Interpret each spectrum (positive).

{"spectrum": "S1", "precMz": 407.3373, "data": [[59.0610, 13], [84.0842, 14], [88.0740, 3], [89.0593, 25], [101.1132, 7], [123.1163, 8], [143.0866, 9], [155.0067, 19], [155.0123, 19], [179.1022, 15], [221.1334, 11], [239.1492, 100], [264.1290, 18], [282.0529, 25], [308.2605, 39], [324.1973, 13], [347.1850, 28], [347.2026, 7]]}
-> Tentative composition C22H47O6+. A better scan would help confirm this. RT 1.7 min.

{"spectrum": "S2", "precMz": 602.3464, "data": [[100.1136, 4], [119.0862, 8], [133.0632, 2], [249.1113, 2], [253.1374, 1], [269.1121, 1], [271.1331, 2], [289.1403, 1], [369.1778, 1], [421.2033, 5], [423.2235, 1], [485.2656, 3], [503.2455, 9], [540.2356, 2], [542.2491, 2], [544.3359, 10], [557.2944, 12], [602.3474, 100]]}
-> Precursor loses C2H7N to 557.2944. By mass alone: 119.0862 C9H11+. RT 1.8 min.

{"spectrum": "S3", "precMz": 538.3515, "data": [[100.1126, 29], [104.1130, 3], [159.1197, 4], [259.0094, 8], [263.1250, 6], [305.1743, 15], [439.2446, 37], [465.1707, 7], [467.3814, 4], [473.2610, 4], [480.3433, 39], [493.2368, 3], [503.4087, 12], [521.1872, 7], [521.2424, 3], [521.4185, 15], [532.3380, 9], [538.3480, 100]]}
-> By mass alone: 100.1126 C6H14N+. RT 1.8 min.

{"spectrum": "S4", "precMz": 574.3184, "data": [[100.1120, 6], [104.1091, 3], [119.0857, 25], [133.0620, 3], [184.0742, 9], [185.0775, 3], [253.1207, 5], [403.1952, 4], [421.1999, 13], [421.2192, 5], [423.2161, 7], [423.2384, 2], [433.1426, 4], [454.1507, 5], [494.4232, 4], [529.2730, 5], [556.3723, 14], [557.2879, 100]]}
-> By mass alone: 119.0857 C9H11+, 100.1120 C6H14N+. RT 1.8 min.

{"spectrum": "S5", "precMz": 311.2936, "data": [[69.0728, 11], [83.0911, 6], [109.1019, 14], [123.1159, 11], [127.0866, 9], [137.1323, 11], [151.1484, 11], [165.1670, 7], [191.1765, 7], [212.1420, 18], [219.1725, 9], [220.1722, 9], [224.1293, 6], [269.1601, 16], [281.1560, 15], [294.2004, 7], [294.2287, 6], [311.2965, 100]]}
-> By mass alone: 151.1484 C11H19+, 137.1323 C10H17+, 109.1019 C8H13+. RT 1.8 min.

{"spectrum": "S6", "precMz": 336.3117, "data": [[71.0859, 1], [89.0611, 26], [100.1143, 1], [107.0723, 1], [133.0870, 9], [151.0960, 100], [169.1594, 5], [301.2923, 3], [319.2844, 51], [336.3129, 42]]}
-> [M+NH4]+ of C18H38O4; probably Triethylene Glycol Monododecyl Ether, CCCCCCCCCCCCOCCOCCOCCO or a near isomer. Likely class: Organooxygen compounds. RT 1.9 min.
Chance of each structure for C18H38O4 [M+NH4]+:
  Triethylene Glycol Monododecyl Ether, CCCCCCCCCCCCOCCOCCOCCO, p=0.80
  2-[2-[2-(10-methylundecoxy)ethoxy]ethoxy]ethanol, CC(C)CCCCCCCCCOCCOCCOCCO, p=0.03
  something else, p=0.17
Annotated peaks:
  336.3129: C18H42NO4+ (precursor)
  319.2844: C18H39O4+
  169.1594: C11H21O+
  151.0960: C6H15O4+

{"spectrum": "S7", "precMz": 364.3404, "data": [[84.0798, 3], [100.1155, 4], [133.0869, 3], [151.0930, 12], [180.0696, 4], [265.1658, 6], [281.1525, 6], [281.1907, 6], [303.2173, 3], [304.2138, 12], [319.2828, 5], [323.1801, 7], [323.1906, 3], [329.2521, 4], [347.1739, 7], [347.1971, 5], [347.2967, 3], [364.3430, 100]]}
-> Precursor loses C2H7N to 319.2828. By mass alone: 133.0869 C6H13O3+. Possible markers: 133.0869 (polyethylene glycol unit). RT 1.9 min.

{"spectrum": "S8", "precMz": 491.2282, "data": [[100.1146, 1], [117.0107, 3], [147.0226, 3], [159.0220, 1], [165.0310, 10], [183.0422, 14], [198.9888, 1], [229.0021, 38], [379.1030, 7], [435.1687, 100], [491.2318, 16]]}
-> Tentative composition C23H41O7P2+. Likely class: Benzene and substituted derivatives. RT 1.9 min.
Annotated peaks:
  491.2318: C23H41O7P2+ (precursor)
  435.1687: C19H33O7P2+
  229.0021: C5H11O6P2+
  165.0310: C5H10O4P+

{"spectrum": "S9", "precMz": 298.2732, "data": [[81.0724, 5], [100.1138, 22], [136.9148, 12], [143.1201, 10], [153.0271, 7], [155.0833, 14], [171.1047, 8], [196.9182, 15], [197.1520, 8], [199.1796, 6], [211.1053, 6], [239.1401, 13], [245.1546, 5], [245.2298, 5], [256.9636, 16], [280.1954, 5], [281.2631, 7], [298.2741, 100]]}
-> Ion C18H36NO2+, likely [M+H]+ of C18H35NO2; structure open. RT 1.9 min.

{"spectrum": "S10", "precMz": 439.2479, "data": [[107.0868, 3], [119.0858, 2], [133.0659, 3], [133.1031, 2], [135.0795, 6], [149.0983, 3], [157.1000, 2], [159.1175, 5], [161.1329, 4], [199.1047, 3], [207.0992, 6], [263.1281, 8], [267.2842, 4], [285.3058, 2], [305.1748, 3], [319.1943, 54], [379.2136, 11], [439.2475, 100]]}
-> By mass alone: 161.1329 C12H17+, 159.1175 C12H15+, 107.0868 C8H11+. RT 1.9 min.

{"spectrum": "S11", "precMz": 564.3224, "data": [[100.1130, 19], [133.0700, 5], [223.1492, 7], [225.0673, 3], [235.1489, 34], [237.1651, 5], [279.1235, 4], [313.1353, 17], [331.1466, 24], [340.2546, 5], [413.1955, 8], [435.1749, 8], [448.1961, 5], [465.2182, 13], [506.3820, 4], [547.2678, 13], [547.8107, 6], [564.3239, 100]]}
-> By mass alone: 100.1130 C6H14N+. RT 1.9 min.

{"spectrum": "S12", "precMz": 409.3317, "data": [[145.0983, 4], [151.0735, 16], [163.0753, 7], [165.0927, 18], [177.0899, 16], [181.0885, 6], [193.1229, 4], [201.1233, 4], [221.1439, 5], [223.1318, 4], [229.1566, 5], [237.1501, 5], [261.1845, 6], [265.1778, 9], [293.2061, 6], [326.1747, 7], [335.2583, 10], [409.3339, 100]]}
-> Tentative composition C25H45O4+. A better scan would help confirm this. RT 1.9 min.

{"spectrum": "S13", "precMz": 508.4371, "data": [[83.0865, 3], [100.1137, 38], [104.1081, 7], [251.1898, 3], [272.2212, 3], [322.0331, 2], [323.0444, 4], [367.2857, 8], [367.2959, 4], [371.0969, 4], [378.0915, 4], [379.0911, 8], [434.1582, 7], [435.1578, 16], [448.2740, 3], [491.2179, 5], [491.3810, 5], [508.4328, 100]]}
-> By mass alone: 104.1081 C5H14NO+, 83.0865 C6H11+. Possible markers: 104.1081 (choline). RT 2.0 min.

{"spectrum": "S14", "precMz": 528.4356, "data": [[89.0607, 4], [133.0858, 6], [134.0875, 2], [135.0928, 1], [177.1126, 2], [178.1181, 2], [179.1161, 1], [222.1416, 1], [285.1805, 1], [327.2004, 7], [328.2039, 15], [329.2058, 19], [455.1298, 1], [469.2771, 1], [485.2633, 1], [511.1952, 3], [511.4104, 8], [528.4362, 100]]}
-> Tentative composition C27H60NO8+. What was isolated is the M+2 isotope of that ion. RT 2.0 min.

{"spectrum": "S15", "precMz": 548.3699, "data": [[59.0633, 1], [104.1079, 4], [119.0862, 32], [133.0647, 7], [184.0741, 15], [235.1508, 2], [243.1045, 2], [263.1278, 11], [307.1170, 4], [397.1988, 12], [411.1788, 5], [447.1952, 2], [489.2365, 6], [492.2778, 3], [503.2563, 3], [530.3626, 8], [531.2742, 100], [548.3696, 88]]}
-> Composition C28H55NO7P+; not identified further. RT 2.0 min.

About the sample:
Organism: Homo sapiens
Method: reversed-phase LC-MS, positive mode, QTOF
Clinical group: scleroderma, low risk of PAH
Material: plasma
Treatment: rest
Study: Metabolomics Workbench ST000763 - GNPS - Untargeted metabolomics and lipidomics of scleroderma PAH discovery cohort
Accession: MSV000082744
